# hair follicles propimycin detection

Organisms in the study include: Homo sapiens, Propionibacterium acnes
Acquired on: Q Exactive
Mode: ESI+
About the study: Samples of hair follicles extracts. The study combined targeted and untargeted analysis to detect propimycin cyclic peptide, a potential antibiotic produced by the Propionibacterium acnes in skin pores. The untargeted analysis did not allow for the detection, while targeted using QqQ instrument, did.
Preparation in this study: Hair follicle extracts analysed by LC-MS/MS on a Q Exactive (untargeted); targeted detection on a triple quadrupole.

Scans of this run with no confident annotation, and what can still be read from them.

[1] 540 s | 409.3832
ion at 81.0700, 749 (C6H9+);
ion at 95.0855, 815 (C7H11+);
ion at 107.0855, 377 (C8H11+);
ion at 109.1012, 693 (C8H13+);
ion at 121.1011, 445;
ion at 123.1168, 491;
ion at 135.1168, 373;
ion at 137.1325, 324 (C10H17+);
ion at 149.1326, 391;
ion at 409.3830, 999 (C30H49+ (precursor))
Best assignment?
Composition C30H49+; not identified further. This scan alone may not settle the call. (p = 0.98)

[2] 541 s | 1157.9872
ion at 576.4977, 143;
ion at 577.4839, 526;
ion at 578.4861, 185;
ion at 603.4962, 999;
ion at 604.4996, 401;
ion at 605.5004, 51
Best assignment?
Best ion formula, uncertain: C72H133O10+. This ion alone may not settle the call. Some main peaks are unassigned, so the spectrum may be mixed.

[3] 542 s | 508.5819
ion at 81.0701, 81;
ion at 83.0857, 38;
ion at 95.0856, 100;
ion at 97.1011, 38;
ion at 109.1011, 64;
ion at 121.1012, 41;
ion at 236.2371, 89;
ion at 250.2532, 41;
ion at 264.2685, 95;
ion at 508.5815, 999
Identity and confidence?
C35H74N+; most likely C35H73N as [M+H]+. No structure assigned.
